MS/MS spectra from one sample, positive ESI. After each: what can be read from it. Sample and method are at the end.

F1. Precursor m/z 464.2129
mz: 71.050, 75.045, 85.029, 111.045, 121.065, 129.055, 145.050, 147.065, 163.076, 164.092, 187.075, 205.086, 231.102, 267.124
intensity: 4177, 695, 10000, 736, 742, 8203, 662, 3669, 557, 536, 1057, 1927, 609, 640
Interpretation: [M+NH4]+ of C20H30O11; a weak lead is CC1OC(OCC2OC(OCCc3ccc(O)cc3)C(O)C(O)C2O)C(O)C(O)C1O or something close to it. Likely class: Organooxygen compounds. Eluted at 172 s.
Ranked candidates for C20H30O11 [M+NH4]+: 8% crosatoside B, CC1OC(OC2C(OCCc3ccc(O)cc3)OC(CO)C(O)C2O)C(O)C(O)C1O; 7% CC1OC(OCC2OC(Oc3ccc(CCO)cc3)C(O)C(O)C2O)C(O)C(O)C1O; 5% CC1OC(OCC2OC(OCCc3ccc(O)cc3)C(O)C(O)C2O)C(O)C(O)C1O; 80% other
Annotated peaks: m/z 71.050 C4H7O+; m/z 75.045 C3H7O2+; m/z 85.029 C4H5O2+; m/z 111.045 C6H7O2+; m/z 121.065 C8H9O+; m/z 129.055 C6H9O3+; m/z 145.050 C6H9O4+; m/z 147.065 C6H11O4+; m/z 163.076 C10H11O2+; m/z 164.092 C6H14NO4+; m/z 187.075 C12H11O2+; m/z 205.086 C12H13O3+; m/z 231.102 C14H15O3+; m/z 267.124 C14H19O5+ loss of C6H15NO6

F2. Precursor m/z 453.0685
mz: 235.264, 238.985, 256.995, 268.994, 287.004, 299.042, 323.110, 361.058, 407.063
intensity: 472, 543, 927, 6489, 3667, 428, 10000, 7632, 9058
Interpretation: Formula candidates: C14H24NaO11P2+ (score 0.18, explains 96%). Mass differences fit CH2O2 to 407.063. Eluted at 167 s.

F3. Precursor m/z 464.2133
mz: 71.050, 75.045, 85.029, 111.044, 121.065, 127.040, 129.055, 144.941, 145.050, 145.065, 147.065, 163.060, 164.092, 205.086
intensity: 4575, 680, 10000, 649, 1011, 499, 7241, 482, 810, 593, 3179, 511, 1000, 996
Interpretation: [M+NH4]+ of C20H30O11; a weak lead is CC1OC(OCC2OC(OCCc3ccc(O)cc3)C(O)C(O)C2O)C(O)C(O)C1O or something close to it. Likely class: Organooxygen compounds. Eluted at 147 s.
Ranked candidates for C20H30O11 [M+NH4]+: 8% crosatoside B, CC1OC(OC2C(OCCc3ccc(O)cc3)OC(CO)C(O)C2O)C(O)C(O)C1O; 7% CC1OC(OCC2OC(Oc3ccc(CCO)cc3)C(O)C(O)C2O)C(O)C(O)C1O; 5% CC1OC(OCC2OC(OCCc3ccc(O)cc3)C(O)C(O)C2O)C(O)C(O)C1O; 80% other
Annotated peaks: m/z 71.050 C4H7O+; m/z 75.045 C3H7O2+; m/z 85.029 C4H5O2+; m/z 111.044 C6H7O2+; m/z 121.065 C8H9O+; m/z 127.040 C6H7O3+; m/z 129.055 C6H9O3+; m/z 145.050 C6H9O4+; m/z 145.065 C10H9O+; m/z 147.065 C6H11O4+; m/z 163.060 C6H11O5+; m/z 164.092 C6H14NO4+; m/z 205.086 C12H13O3+

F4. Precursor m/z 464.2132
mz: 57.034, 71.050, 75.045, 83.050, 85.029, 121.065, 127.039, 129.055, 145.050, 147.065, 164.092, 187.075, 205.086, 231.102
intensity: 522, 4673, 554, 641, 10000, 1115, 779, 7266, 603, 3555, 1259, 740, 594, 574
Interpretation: [M+NH4]+ of C20H30O11; a weak lead is CC1OC(OCC2OC(OCCc3ccc(O)cc3)C(O)C(O)C2O)C(O)C(O)C1O or something close to it. Eluted at 144 s.
Ranked candidates for C20H30O11 [M+NH4]+: 8% crosatoside B, CC1OC(OC2C(OCCc3ccc(O)cc3)OC(CO)C(O)C2O)C(O)C(O)C1O; 7% CC1OC(OCC2OC(Oc3ccc(CCO)cc3)C(O)C(O)C2O)C(O)C(O)C1O; 5% CC1OC(OCC2OC(OCCc3ccc(O)cc3)C(O)C(O)C2O)C(O)C(O)C1O; 80% other
Annotated peaks: m/z 57.034 C3H5O+; m/z 71.050 C4H7O+; m/z 75.045 C3H7O2+; m/z 83.050 C5H7O+; m/z 85.029 C4H5O2+; m/z 121.065 C8H9O+; m/z 127.039 C6H7O3+; m/z 129.055 C6H9O3+; m/z 145.050 C6H9O4+; m/z 147.065 C6H11O4+; m/z 164.092 C6H14NO4+; m/z 187.075 C12H11O2+; m/z 205.086 C12H13O3+; m/z 231.102 C14H15O3+

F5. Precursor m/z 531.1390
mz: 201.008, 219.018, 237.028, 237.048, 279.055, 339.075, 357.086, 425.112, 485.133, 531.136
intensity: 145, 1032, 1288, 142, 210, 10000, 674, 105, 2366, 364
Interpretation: Mass differences fit CH2O2 to 485.133. Eluted at 175 s.

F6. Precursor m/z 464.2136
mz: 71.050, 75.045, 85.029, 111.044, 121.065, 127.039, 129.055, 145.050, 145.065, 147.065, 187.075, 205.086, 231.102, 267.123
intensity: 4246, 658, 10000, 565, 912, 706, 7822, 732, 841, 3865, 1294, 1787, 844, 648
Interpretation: [M+NH4]+ of C20H30O11; a weak lead is CC1OC(OCC2OC(OCCc3ccc(O)cc3)C(O)C(O)C2O)C(O)C(O)C1O or something close to it. Likely class: Organooxygen compounds. Eluted at 174 s.
Ranked candidates for C20H30O11 [M+NH4]+: 8% crosatoside B, CC1OC(OC2C(OCCc3ccc(O)cc3)OC(CO)C(O)C2O)C(O)C(O)C1O; 7% CC1OC(OCC2OC(Oc3ccc(CCO)cc3)C(O)C(O)C2O)C(O)C(O)C1O; 5% CC1OC(OCC2OC(OCCc3ccc(O)cc3)C(O)C(O)C2O)C(O)C(O)C1O; 80% other
Annotated peaks: m/z 71.050 C4H7O+; m/z 75.045 C3H7O2+; m/z 85.029 C4H5O2+; m/z 111.044 C6H7O2+; m/z 121.065 C8H9O+; m/z 127.039 C6H7O3+; m/z 129.055 C6H9O3+; m/z 145.050 C6H9O4+; m/z 145.065 C10H9O+; m/z 147.065 C6H11O4+; m/z 187.075 C12H11O2+; m/z 205.086 C12H13O3+; m/z 231.102 C14H15O3+; m/z 267.123 C14H19O5+ loss of C6H15NO6

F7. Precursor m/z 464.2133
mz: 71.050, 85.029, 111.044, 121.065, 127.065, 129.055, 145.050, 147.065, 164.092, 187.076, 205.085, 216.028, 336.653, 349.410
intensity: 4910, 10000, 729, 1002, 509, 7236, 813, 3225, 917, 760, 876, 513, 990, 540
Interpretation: [M+NH4]+ of C20H30O11; a weak lead is CC1OC(OCC2OC(OCCc3ccc(O)cc3)C(O)C(O)C2O)C(O)C(O)C1O or something close to it. Likely class: Organooxygen compounds. Eluted at 151 s.
Ranked candidates for C20H30O11 [M+NH4]+: 8% crosatoside B, CC1OC(OC2C(OCCc3ccc(O)cc3)OC(CO)C(O)C2O)C(O)C(O)C1O; 7% CC1OC(OCC2OC(Oc3ccc(CCO)cc3)C(O)C(O)C2O)C(O)C(O)C1O; 5% CC1OC(OCC2OC(OCCc3ccc(O)cc3)C(O)C(O)C2O)C(O)C(O)C1O; 80% other
Annotated peaks: m/z 71.050 C4H7O+; m/z 85.029 C4H5O2+; m/z 111.044 C6H7O2+; m/z 121.065 C8H9O+; m/z 129.055 C6H9O3+; m/z 145.050 C6H9O4+; m/z 147.065 C6H11O4+; m/z 164.092 C6H14NO4+; m/z 187.076 C12H11O2+; m/z 205.085 C12H13O3+; m/z 216.028 C11H6NO4+

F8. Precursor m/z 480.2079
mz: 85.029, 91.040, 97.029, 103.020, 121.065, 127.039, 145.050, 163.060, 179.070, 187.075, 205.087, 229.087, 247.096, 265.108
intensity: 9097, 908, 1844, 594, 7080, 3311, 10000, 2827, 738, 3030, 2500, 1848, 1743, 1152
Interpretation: [M+NH4]+ of C20H30O12; a weak lead is OCC1OC(OCCc2ccc(OC3OC(CO)C(O)C(O)C3O)cc2)C(O)C(O)C1O or something close to it. Eluted at 177 s.
Annotated peaks: m/z 85.029 C4H5O2+; m/z 91.040 C3H7O3+; m/z 97.029 C5H5O2+; m/z 121.065 C8H9O+; m/z 127.039 C6H7O3+; m/z 145.050 C6H9O4+; m/z 163.060 C6H11O5+; m/z 179.070 C10H11O3+; m/z 187.075 C12H11O2+; m/z 229.087 C14H13O3+; m/z 247.096 C14H15O4+

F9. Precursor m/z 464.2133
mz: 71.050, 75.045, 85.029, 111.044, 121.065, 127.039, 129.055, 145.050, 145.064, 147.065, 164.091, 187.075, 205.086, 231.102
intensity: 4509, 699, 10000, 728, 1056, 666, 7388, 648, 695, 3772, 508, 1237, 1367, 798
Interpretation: [M+NH4]+ of C20H30O11; a weak lead is CC1OC(OCC2OC(OCCc3ccc(O)cc3)C(O)C(O)C2O)C(O)C(O)C1O or something close to it. Likely class: Organooxygen compounds. Eluted at 172 s.
Ranked candidates for C20H30O11 [M+NH4]+: 8% crosatoside B, CC1OC(OC2C(OCCc3ccc(O)cc3)OC(CO)C(O)C2O)C(O)C(O)C1O; 7% CC1OC(OCC2OC(Oc3ccc(CCO)cc3)C(O)C(O)C2O)C(O)C(O)C1O; 5% CC1OC(OCC2OC(OCCc3ccc(O)cc3)C(O)C(O)C2O)C(O)C(O)C1O; 80% other
Annotated peaks: m/z 71.050 C4H7O+; m/z 75.045 C3H7O2+; m/z 85.029 C4H5O2+; m/z 111.044 C6H7O2+; m/z 121.065 C8H9O+; m/z 127.039 C6H7O3+; m/z 129.055 C6H9O3+; m/z 145.050 C6H9O4+; m/z 145.064 C10H9O+; m/z 147.065 C6H11O4+; m/z 164.091 C6H14NO4+; m/z 187.075 C12H11O2+; m/z 205.086 C12H13O3+; m/z 231.102 C14H15O3+

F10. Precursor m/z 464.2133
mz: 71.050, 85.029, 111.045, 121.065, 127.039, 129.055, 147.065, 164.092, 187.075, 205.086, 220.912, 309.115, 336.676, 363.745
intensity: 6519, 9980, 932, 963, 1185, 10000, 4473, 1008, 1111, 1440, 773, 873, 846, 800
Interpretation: [M+NH4]+ of C20H30O11; a weak lead is CC1OC(OCC2OC(OCCc3ccc(O)cc3)C(O)C(O)C2O)C(O)C(O)C1O or something close to it. Likely class: Organooxygen compounds. Eluted at 152 s.
Ranked candidates for C20H30O11 [M+NH4]+: 8% crosatoside B, CC1OC(OC2C(OCCc3ccc(O)cc3)OC(CO)C(O)C2O)C(O)C(O)C1O; 7% CC1OC(OCC2OC(Oc3ccc(CCO)cc3)C(O)C(O)C2O)C(O)C(O)C1O; 5% CC1OC(OCC2OC(OCCc3ccc(O)cc3)C(O)C(O)C2O)C(O)C(O)C1O; 80% other
Annotated peaks: m/z 71.050 C4H7O+; m/z 85.029 C4H5O2+; m/z 111.045 C6H7O2+; m/z 121.065 C8H9O+; m/z 127.039 C6H7O3+; m/z 129.055 C6H9O3+; m/z 147.065 C6H11O4+; m/z 164.092 C6H14NO4+; m/z 187.075 C12H11O2+; m/z 205.086 C12H13O3+

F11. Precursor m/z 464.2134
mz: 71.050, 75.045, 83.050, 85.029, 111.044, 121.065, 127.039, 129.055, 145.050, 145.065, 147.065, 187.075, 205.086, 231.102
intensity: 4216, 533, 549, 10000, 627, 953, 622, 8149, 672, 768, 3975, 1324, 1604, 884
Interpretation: [M+NH4]+ of C20H30O11; a weak lead is CC1OC(OCC2OC(OCCc3ccc(O)cc3)C(O)C(O)C2O)C(O)C(O)C1O or something close to it. Eluted at 177 s.
Ranked candidates for C20H30O11 [M+NH4]+: 8% crosatoside B, CC1OC(OC2C(OCCc3ccc(O)cc3)OC(CO)C(O)C2O)C(O)C(O)C1O; 7% CC1OC(OCC2OC(Oc3ccc(CCO)cc3)C(O)C(O)C2O)C(O)C(O)C1O; 5% CC1OC(OCC2OC(OCCc3ccc(O)cc3)C(O)C(O)C2O)C(O)C(O)C1O; 80% other
Annotated peaks: m/z 71.050 C4H7O+; m/z 75.045 C3H7O2+; m/z 83.050 C5H7O+; m/z 85.029 C4H5O2+; m/z 111.044 C6H7O2+; m/z 121.065 C8H9O+; m/z 127.039 C6H7O3+; m/z 129.055 C6H9O3+; m/z 145.050 C6H9O4+; m/z 145.065 C10H9O+; m/z 147.065 C6H11O4+; m/z 187.075 C12H11O2+; m/z 205.086 C12H13O3+; m/z 231.102 C14H15O3+

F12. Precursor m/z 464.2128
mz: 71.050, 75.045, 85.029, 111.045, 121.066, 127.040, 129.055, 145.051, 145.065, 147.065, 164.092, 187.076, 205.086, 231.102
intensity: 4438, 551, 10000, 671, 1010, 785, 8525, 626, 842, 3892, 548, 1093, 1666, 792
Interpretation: [M+NH4]+ of C20H30O11; a weak lead is CC1OC(OCC2OC(OCCc3ccc(O)cc3)C(O)C(O)C2O)C(O)C(O)C1O or something close to it. Likely class: Organooxygen compounds. Eluted at 171 s.
Ranked candidates for C20H30O11 [M+NH4]+: 8% crosatoside B, CC1OC(OC2C(OCCc3ccc(O)cc3)OC(CO)C(O)C2O)C(O)C(O)C1O; 7% CC1OC(OCC2OC(Oc3ccc(CCO)cc3)C(O)C(O)C2O)C(O)C(O)C1O; 5% CC1OC(OCC2OC(OCCc3ccc(O)cc3)C(O)C(O)C2O)C(O)C(O)C1O; 80% other
Annotated peaks: m/z 71.050 C4H7O+; m/z 75.045 C3H7O2+; m/z 85.029 C4H5O2+; m/z 111.045 C6H7O2+; m/z 121.066 C8H9O+; m/z 127.040 C6H7O3+; m/z 129.055 C6H9O3+; m/z 145.065 C10H9O+; m/z 147.065 C6H11O4+; m/z 164.092 C6H14NO4+; m/z 187.076 C12H11O2+; m/z 205.086 C12H13O3+; m/z 231.102 C14H15O3+

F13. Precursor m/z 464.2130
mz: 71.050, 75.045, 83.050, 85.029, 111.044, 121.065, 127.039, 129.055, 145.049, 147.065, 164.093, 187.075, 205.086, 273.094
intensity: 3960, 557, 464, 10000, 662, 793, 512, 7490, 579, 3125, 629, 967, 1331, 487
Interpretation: [M+NH4]+ of C20H30O11; a weak lead is CC1OC(OCC2OC(OCCc3ccc(O)cc3)C(O)C(O)C2O)C(O)C(O)C1O or something close to it. Likely class: Organooxygen compounds. Eluted at 169 s.
Ranked candidates for C20H30O11 [M+NH4]+: 8% crosatoside B, CC1OC(OC2C(OCCc3ccc(O)cc3)OC(CO)C(O)C2O)C(O)C(O)C1O; 7% CC1OC(OCC2OC(Oc3ccc(CCO)cc3)C(O)C(O)C2O)C(O)C(O)C1O; 5% CC1OC(OCC2OC(OCCc3ccc(O)cc3)C(O)C(O)C2O)C(O)C(O)C1O; 80% other
Annotated peaks: m/z 71.050 C4H7O+; m/z 75.045 C3H7O2+; m/z 83.050 C5H7O+; m/z 85.029 C4H5O2+; m/z 111.044 C6H7O2+; m/z 121.065 C8H9O+; m/z 127.039 C6H7O3+; m/z 129.055 C6H9O3+; m/z 145.049 C6H9O4+; m/z 147.065 C6H11O4+; m/z 164.093 C6H14NO4+; m/z 187.075 C12H11O2+; m/z 205.086 C12H13O3+

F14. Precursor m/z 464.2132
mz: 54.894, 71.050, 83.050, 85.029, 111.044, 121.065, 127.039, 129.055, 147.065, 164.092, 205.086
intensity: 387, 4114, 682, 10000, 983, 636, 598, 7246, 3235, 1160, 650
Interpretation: [M+NH4]+ of C20H30O11; a weak lead is CC1OC(OCC2OC(OCCc3ccc(O)cc3)C(O)C(O)C2O)C(O)C(O)C1O or something close to it. Likely class: Organooxygen compounds. Eluted at 153 s.
Ranked candidates for C20H30O11 [M+NH4]+: 8% crosatoside B, CC1OC(OC2C(OCCc3ccc(O)cc3)OC(CO)C(O)C2O)C(O)C(O)C1O; 7% CC1OC(OCC2OC(Oc3ccc(CCO)cc3)C(O)C(O)C2O)C(O)C(O)C1O; 5% CC1OC(OCC2OC(OCCc3ccc(O)cc3)C(O)C(O)C2O)C(O)C(O)C1O; 80% other
Annotated peaks: m/z 71.050 C4H7O+; m/z 83.050 C5H7O+; m/z 85.029 C4H5O2+; m/z 111.044 C6H7O2+; m/z 121.065 C8H9O+; m/z 127.039 C6H7O3+; m/z 129.055 C6H9O3+; m/z 147.065 C6H11O4+; m/z 164.092 C6H14NO4+; m/z 205.086 C12H13O3+

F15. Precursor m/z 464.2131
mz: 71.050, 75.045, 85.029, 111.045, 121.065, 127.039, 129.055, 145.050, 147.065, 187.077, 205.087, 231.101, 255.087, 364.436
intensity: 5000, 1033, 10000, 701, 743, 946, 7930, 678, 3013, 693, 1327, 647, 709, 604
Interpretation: [M+NH4]+ of C20H30O11; a weak lead is CC1OC(OCC2OC(OCCc3ccc(O)cc3)C(O)C(O)C2O)C(O)C(O)C1O or something close to it. Likely class: Organooxygen compounds. Eluted at 168 s.
Ranked candidates for C20H30O11 [M+NH4]+: 8% crosatoside B, CC1OC(OC2C(OCCc3ccc(O)cc3)OC(CO)C(O)C2O)C(O)C(O)C1O; 7% CC1OC(OCC2OC(Oc3ccc(CCO)cc3)C(O)C(O)C2O)C(O)C(O)C1O; 5% CC1OC(OCC2OC(OCCc3ccc(O)cc3)C(O)C(O)C2O)C(O)C(O)C1O; 80% other
Annotated peaks: m/z 71.050 C4H7O+; m/z 75.045 C3H7O2+; m/z 85.029 C4H5O2+; m/z 111.045 C6H7O2+; m/z 121.065 C8H9O+; m/z 127.039 C6H7O3+; m/z 129.055 C6H9O3+; m/z 145.050 C6H9O4+; m/z 147.065 C6H11O4+; m/z 205.087 C12H13O3+; m/z 231.101 C14H15O3+; m/z 255.087 C12H15O6+

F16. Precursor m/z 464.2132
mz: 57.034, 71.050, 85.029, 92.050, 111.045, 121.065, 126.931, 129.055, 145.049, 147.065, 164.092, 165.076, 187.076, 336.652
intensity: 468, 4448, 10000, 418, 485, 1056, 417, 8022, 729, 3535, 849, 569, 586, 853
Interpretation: [M+NH4]+ of C20H30O11; a weak lead is CC1OC(OCC2OC(OCCc3ccc(O)cc3)C(O)C(O)C2O)C(O)C(O)C1O or something close to it. Likely class: Organooxygen compounds. Eluted at 149 s.
Ranked candidates for C20H30O11 [M+NH4]+: 8% crosatoside B, CC1OC(OC2C(OCCc3ccc(O)cc3)OC(CO)C(O)C2O)C(O)C(O)C1O; 7% CC1OC(OCC2OC(Oc3ccc(CCO)cc3)C(O)C(O)C2O)C(O)C(O)C1O; 5% CC1OC(OCC2OC(OCCc3ccc(O)cc3)C(O)C(O)C2O)C(O)C(O)C1O; 80% other
Annotated peaks: m/z 57.034 C3H5O+; m/z 71.050 C4H7O+; m/z 85.029 C4H5O2+; m/z 111.045 C6H7O2+; m/z 121.065 C8H9O+; m/z 129.055 C6H9O3+; m/z 145.049 C6H9O4+; m/z 147.065 C6H11O4+; m/z 164.092 C6H14NO4+; m/z 165.076 C6H13O5+; m/z 187.076 C12H11O2+

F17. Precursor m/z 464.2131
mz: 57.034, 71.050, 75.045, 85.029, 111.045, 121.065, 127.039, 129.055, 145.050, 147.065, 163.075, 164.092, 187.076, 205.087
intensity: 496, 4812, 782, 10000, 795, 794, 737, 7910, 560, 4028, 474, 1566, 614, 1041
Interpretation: [M+NH4]+ of C20H30O11; a weak lead is CC1OC(OCC2OC(OCCc3ccc(O)cc3)C(O)C(O)C2O)C(O)C(O)C1O or something close to it. Eluted at 146 s.
Ranked candidates for C20H30O11 [M+NH4]+: 8% crosatoside B, CC1OC(OC2C(OCCc3ccc(O)cc3)OC(CO)C(O)C2O)C(O)C(O)C1O; 7% CC1OC(OCC2OC(Oc3ccc(CCO)cc3)C(O)C(O)C2O)C(O)C(O)C1O; 5% CC1OC(OCC2OC(OCCc3ccc(O)cc3)C(O)C(O)C2O)C(O)C(O)C1O; 80% other
Annotated peaks: m/z 57.034 C3H5O+; m/z 71.050 C4H7O+; m/z 75.045 C3H7O2+; m/z 85.029 C4H5O2+; m/z 111.045 C6H7O2+; m/z 121.065 C8H9O+; m/z 127.039 C6H7O3+; m/z 129.055 C6H9O3+; m/z 145.050 C6H9O4+; m/z 147.065 C6H11O4+; m/z 163.075 C10H11O2+; m/z 164.092 C6H14NO4+; m/z 187.076 C12H11O2+; m/z 205.087 C12H13O3+

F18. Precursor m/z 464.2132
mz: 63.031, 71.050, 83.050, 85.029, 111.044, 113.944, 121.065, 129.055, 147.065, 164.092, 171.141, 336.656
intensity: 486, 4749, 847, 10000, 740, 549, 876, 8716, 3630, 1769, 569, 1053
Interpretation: [M+NH4]+ of C20H30O11; a weak lead is CC1OC(OCC2OC(OCCc3ccc(O)cc3)C(O)C(O)C2O)C(O)C(O)C1O or something close to it. Likely class: Organooxygen compounds. Eluted at 152 s.
Ranked candidates for C20H30O11 [M+NH4]+: 8% crosatoside B, CC1OC(OC2C(OCCc3ccc(O)cc3)OC(CO)C(O)C2O)C(O)C(O)C1O; 7% CC1OC(OCC2OC(Oc3ccc(CCO)cc3)C(O)C(O)C2O)C(O)C(O)C1O; 5% CC1OC(OCC2OC(OCCc3ccc(O)cc3)C(O)C(O)C2O)C(O)C(O)C1O; 80% other
Annotated peaks: m/z 71.050 C4H7O+; m/z 83.050 C5H7O+; m/z 85.029 C4H5O2+; m/z 111.044 C6H7O2+; m/z 121.065 C8H9O+; m/z 129.055 C6H9O3+; m/z 147.065 C6H11O4+; m/z 164.092 C6H14NO4+

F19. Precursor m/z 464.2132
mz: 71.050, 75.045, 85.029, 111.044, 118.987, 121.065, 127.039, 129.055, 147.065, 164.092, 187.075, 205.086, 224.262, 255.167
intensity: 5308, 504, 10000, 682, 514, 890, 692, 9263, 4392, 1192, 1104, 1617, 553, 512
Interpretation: [M+NH4]+ of C20H30O11; a weak lead is CC1OC(OCC2OC(OCCc3ccc(O)cc3)C(O)C(O)C2O)C(O)C(O)C1O or something close to it. Likely class: Organooxygen compounds. Eluted at 148 s.
Ranked candidates for C20H30O11 [M+NH4]+: 8% crosatoside B, CC1OC(OC2C(OCCc3ccc(O)cc3)OC(CO)C(O)C2O)C(O)C(O)C1O; 7% CC1OC(OCC2OC(Oc3ccc(CCO)cc3)C(O)C(O)C2O)C(O)C(O)C1O; 5% CC1OC(OCC2OC(OCCc3ccc(O)cc3)C(O)C(O)C2O)C(O)C(O)C1O; 80% other
Annotated peaks: m/z 71.050 C4H7O+; m/z 75.045 C3H7O2+; m/z 85.029 C4H5O2+; m/z 111.044 C6H7O2+; m/z 121.065 C8H9O+; m/z 127.039 C6H7O3+; m/z 129.055 C6H9O3+; m/z 147.065 C6H11O4+; m/z 164.092 C6H14NO4+; m/z 187.075 C12H11O2+; m/z 205.086 C12H13O3+

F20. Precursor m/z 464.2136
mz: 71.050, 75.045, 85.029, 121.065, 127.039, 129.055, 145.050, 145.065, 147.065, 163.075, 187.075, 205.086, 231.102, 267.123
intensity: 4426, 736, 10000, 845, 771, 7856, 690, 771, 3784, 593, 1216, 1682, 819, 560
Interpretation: [M+NH4]+ of C20H30O11; a weak lead is CC1OC(OCC2OC(OCCc3ccc(O)cc3)C(O)C(O)C2O)C(O)C(O)C1O or something close to it. Likely class: Organooxygen compounds. Eluted at 175 s.
Ranked candidates for C20H30O11 [M+NH4]+: 8% crosatoside B, CC1OC(OC2C(OCCc3ccc(O)cc3)OC(CO)C(O)C2O)C(O)C(O)C1O; 7% CC1OC(OCC2OC(Oc3ccc(CCO)cc3)C(O)C(O)C2O)C(O)C(O)C1O; 5% CC1OC(OCC2OC(OCCc3ccc(O)cc3)C(O)C(O)C2O)C(O)C(O)C1O; 80% other
Annotated peaks: m/z 71.050 C4H7O+; m/z 75.045 C3H7O2+; m/z 85.029 C4H5O2+; m/z 121.065 C8H9O+; m/z 127.039 C6H7O3+; m/z 129.055 C6H9O3+; m/z 145.050 C6H9O4+; m/z 145.065 C10H9O+; m/z 147.065 C6H11O4+; m/z 163.075 C10H11O2+; m/z 187.075 C12H11O2+; m/z 205.086 C12H13O3+; m/z 231.102 C14H15O3+; m/z 267.123 C14H19O5+ loss of C6H15NO6

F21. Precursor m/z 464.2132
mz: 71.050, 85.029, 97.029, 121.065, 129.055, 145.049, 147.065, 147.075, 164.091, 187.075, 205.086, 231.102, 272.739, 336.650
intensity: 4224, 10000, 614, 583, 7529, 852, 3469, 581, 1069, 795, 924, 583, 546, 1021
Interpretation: [M+NH4]+ of C20H30O11; a weak lead is CC1OC(OCC2OC(OCCc3ccc(O)cc3)C(O)C(O)C2O)C(O)C(O)C1O or something close to it. Likely class: Organooxygen compounds. Eluted at 150 s.
Ranked candidates for C20H30O11 [M+NH4]+: 8% crosatoside B, CC1OC(OC2C(OCCc3ccc(O)cc3)OC(CO)C(O)C2O)C(O)C(O)C1O; 7% CC1OC(OCC2OC(Oc3ccc(CCO)cc3)C(O)C(O)C2O)C(O)C(O)C1O; 5% CC1OC(OCC2OC(OCCc3ccc(O)cc3)C(O)C(O)C2O)C(O)C(O)C1O; 80% other
Annotated peaks: m/z 71.050 C4H7O+; m/z 85.029 C4H5O2+; m/z 97.029 C5H5O2+; m/z 121.065 C8H9O+; m/z 129.055 C6H9O3+; m/z 145.049 C6H9O4+; m/z 147.065 C6H11O4+; m/z 164.091 C6H14NO4+; m/z 187.075 C12H11O2+; m/z 205.086 C12H13O3+; m/z 231.102 C14H15O3+

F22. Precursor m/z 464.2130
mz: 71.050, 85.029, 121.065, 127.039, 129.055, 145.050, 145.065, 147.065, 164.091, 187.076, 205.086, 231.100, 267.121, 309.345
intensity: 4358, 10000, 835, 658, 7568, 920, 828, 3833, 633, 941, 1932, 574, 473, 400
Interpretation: [M+NH4]+ of C20H30O11; a weak lead is CC1OC(OCC2OC(OCCc3ccc(O)cc3)C(O)C(O)C2O)C(O)C(O)C1O or something close to it. Likely class: Organooxygen compounds. Eluted at 170 s.
Ranked candidates for C20H30O11 [M+NH4]+: 8% crosatoside B, CC1OC(OC2C(OCCc3ccc(O)cc3)OC(CO)C(O)C2O)C(O)C(O)C1O; 7% CC1OC(OCC2OC(Oc3ccc(CCO)cc3)C(O)C(O)C2O)C(O)C(O)C1O; 5% CC1OC(OCC2OC(OCCc3ccc(O)cc3)C(O)C(O)C2O)C(O)C(O)C1O; 80% other
Annotated peaks: m/z 71.050 C4H7O+; m/z 85.029 C4H5O2+; m/z 121.065 C8H9O+; m/z 127.039 C6H7O3+; m/z 129.055 C6H9O3+; m/z 145.050 C6H9O4+; m/z 145.065 C10H9O+; m/z 147.065 C6H11O4+; m/z 164.091 C6H14NO4+; m/z 187.076 C12H11O2+; m/z 205.086 C12H13O3+

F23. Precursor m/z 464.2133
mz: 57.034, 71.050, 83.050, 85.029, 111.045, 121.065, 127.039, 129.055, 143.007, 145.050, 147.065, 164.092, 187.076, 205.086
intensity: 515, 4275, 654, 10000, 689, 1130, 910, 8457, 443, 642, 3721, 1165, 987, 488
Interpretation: [M+NH4]+ of C20H30O11; a weak lead is CC1OC(OCC2OC(OCCc3ccc(O)cc3)C(O)C(O)C2O)C(O)C(O)C1O or something close to it. Eluted at 145 s.
Ranked candidates for C20H30O11 [M+NH4]+: 8% crosatoside B, CC1OC(OC2C(OCCc3ccc(O)cc3)OC(CO)C(O)C2O)C(O)C(O)C1O; 7% CC1OC(OCC2OC(Oc3ccc(CCO)cc3)C(O)C(O)C2O)C(O)C(O)C1O; 5% CC1OC(OCC2OC(OCCc3ccc(O)cc3)C(O)C(O)C2O)C(O)C(O)C1O; 80% other
Annotated peaks: m/z 57.034 C3H5O+; m/z 71.050 C4H7O+; m/z 83.050 C5H7O+; m/z 85.029 C4H5O2+; m/z 111.045 C6H7O2+; m/z 121.065 C8H9O+; m/z 127.039 C6H7O3+; m/z 129.055 C6H9O3+; m/z 145.050 C6H9O4+; m/z 147.065 C6H11O4+; m/z 164.092 C6H14NO4+; m/z 187.076 C12H11O2+; m/z 205.086 C12H13O3+

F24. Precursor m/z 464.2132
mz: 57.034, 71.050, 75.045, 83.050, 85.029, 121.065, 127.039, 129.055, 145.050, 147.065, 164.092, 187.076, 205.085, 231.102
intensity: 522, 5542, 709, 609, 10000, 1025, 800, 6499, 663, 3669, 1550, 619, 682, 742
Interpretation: [M+NH4]+ of C20H30O11; a weak lead is CC1OC(OCC2OC(OCCc3ccc(O)cc3)C(O)C(O)C2O)C(O)C(O)C1O or something close to it. Likely class: Organooxygen compounds. Eluted at 148 s.
Ranked candidates for C20H30O11 [M+NH4]+: 8% crosatoside B, CC1OC(OC2C(OCCc3ccc(O)cc3)OC(CO)C(O)C2O)C(O)C(O)C1O; 7% CC1OC(OCC2OC(Oc3ccc(CCO)cc3)C(O)C(O)C2O)C(O)C(O)C1O; 5% CC1OC(OCC2OC(OCCc3ccc(O)cc3)C(O)C(O)C2O)C(O)C(O)C1O; 80% other
Annotated peaks: m/z 57.034 C3H5O+; m/z 71.050 C4H7O+; m/z 75.045 C3H7O2+; m/z 83.050 C5H7O+; m/z 85.029 C4H5O2+; m/z 121.065 C8H9O+; m/z 127.039 C6H7O3+; m/z 129.055 C6H9O3+; m/z 145.050 C6H9O4+; m/z 147.065 C6H11O4+; m/z 164.092 C6H14NO4+; m/z 205.085 C12H13O3+; m/z 231.102 C14H15O3+

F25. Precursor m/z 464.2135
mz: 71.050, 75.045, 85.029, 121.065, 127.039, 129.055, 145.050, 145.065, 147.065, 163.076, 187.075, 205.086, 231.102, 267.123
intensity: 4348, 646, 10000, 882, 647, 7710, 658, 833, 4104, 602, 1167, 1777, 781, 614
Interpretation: [M+NH4]+ of C20H30O11; a weak lead is CC1OC(OCC2OC(OCCc3ccc(O)cc3)C(O)C(O)C2O)C(O)C(O)C1O or something close to it. Likely class: Organooxygen compounds. Eluted at 175 s.
Ranked candidates for C20H30O11 [M+NH4]+: 8% crosatoside B, CC1OC(OC2C(OCCc3ccc(O)cc3)OC(CO)C(O)C2O)C(O)C(O)C1O; 7% CC1OC(OCC2OC(Oc3ccc(CCO)cc3)C(O)C(O)C2O)C(O)C(O)C1O; 5% CC1OC(OCC2OC(OCCc3ccc(O)cc3)C(O)C(O)C2O)C(O)C(O)C1O; 80% other
Annotated peaks: m/z 71.050 C4H7O+; m/z 75.045 C3H7O2+; m/z 85.029 C4H5O2+; m/z 121.065 C8H9O+; m/z 127.039 C6H7O3+; m/z 129.055 C6H9O3+; m/z 145.050 C6H9O4+; m/z 145.065 C10H9O+; m/z 147.065 C6H11O4+; m/z 163.076 C10H11O2+; m/z 187.075 C12H11O2+; m/z 205.086 C12H13O3+; m/z 231.102 C14H15O3+; m/z 267.123 C14H19O5+ loss of C6H15NO6

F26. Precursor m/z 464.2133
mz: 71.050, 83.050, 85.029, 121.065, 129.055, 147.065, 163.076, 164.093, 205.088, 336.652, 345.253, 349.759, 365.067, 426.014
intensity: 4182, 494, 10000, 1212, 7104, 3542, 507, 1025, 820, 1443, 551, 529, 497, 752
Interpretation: [M+NH4]+ of C20H30O11; a weak lead is CC1OC(OCC2OC(OCCc3ccc(O)cc3)C(O)C(O)C2O)C(O)C(O)C1O or something close to it. Likely class: Organooxygen compounds. Eluted at 151 s.
Ranked candidates for C20H30O11 [M+NH4]+: 8% crosatoside B, CC1OC(OC2C(OCCc3ccc(O)cc3)OC(CO)C(O)C2O)C(O)C(O)C1O; 7% CC1OC(OCC2OC(Oc3ccc(CCO)cc3)C(O)C(O)C2O)C(O)C(O)C1O; 5% CC1OC(OCC2OC(OCCc3ccc(O)cc3)C(O)C(O)C2O)C(O)C(O)C1O; 80% other
Annotated peaks: m/z 71.050 C4H7O+; m/z 83.050 C5H7O+; m/z 85.029 C4H5O2+; m/z 121.065 C8H9O+; m/z 129.055 C6H9O3+; m/z 147.065 C6H11O4+; m/z 163.076 C10H11O2+; m/z 164.093 C6H14NO4+

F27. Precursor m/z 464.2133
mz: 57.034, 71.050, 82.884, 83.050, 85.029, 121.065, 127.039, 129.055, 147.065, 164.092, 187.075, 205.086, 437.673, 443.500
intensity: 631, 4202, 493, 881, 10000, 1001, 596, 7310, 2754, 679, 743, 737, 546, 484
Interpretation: [M+NH4]+ of C20H30O11; a weak lead is CC1OC(OCC2OC(OCCc3ccc(O)cc3)C(O)C(O)C2O)C(O)C(O)C1O or something close to it. Likely class: Organooxygen compounds. Eluted at 146 s.
Ranked candidates for C20H30O11 [M+NH4]+: 8% crosatoside B, CC1OC(OC2C(OCCc3ccc(O)cc3)OC(CO)C(O)C2O)C(O)C(O)C1O; 7% CC1OC(OCC2OC(Oc3ccc(CCO)cc3)C(O)C(O)C2O)C(O)C(O)C1O; 5% CC1OC(OCC2OC(OCCc3ccc(O)cc3)C(O)C(O)C2O)C(O)C(O)C1O; 80% other
Annotated peaks: m/z 57.034 C3H5O+; m/z 71.050 C4H7O+; m/z 83.050 C5H7O+; m/z 85.029 C4H5O2+; m/z 121.065 C8H9O+; m/z 127.039 C6H7O3+; m/z 129.055 C6H9O3+; m/z 147.065 C6H11O4+; m/z 164.092 C6H14NO4+; m/z 187.075 C12H11O2+; m/z 205.086 C12H13O3+

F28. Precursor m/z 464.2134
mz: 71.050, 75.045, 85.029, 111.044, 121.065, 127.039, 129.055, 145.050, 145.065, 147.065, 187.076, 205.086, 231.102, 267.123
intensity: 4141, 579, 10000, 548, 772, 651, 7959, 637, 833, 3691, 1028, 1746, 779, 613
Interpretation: [M+NH4]+ of C20H30O11; a weak lead is CC1OC(OCC2OC(OCCc3ccc(O)cc3)C(O)C(O)C2O)C(O)C(O)C1O or something close to it. Likely class: Organooxygen compounds. Eluted at 173 s.
Ranked candidates for C20H30O11 [M+NH4]+: 8% crosatoside B, CC1OC(OC2C(OCCc3ccc(O)cc3)OC(CO)C(O)C2O)C(O)C(O)C1O; 7% CC1OC(OCC2OC(Oc3ccc(CCO)cc3)C(O)C(O)C2O)C(O)C(O)C1O; 5% CC1OC(OCC2OC(OCCc3ccc(O)cc3)C(O)C(O)C2O)C(O)C(O)C1O; 80% other
Annotated peaks: m/z 71.050 C4H7O+; m/z 75.045 C3H7O2+; m/z 85.029 C4H5O2+; m/z 111.044 C6H7O2+; m/z 121.065 C8H9O+; m/z 127.039 C6H7O3+; m/z 129.055 C6H9O3+; m/z 145.050 C6H9O4+; m/z 145.065 C10H9O+; m/z 147.065 C6H11O4+; m/z 187.076 C12H11O2+; m/z 205.086 C12H13O3+; m/z 231.102 C14H15O3+; m/z 267.123 C14H19O5+ loss of C6H15NO6

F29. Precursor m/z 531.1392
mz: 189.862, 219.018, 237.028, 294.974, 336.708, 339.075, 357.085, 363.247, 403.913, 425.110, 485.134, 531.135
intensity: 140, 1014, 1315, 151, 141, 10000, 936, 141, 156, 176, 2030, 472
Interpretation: Mass differences fit CH2O2 to 485.134. Eluted at 174 s.

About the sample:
Source given for the study: Viridiplantae
MS platform: Orbitrap Fusion
Material: leaf
Setting: botanical garden, adult live plants
Study: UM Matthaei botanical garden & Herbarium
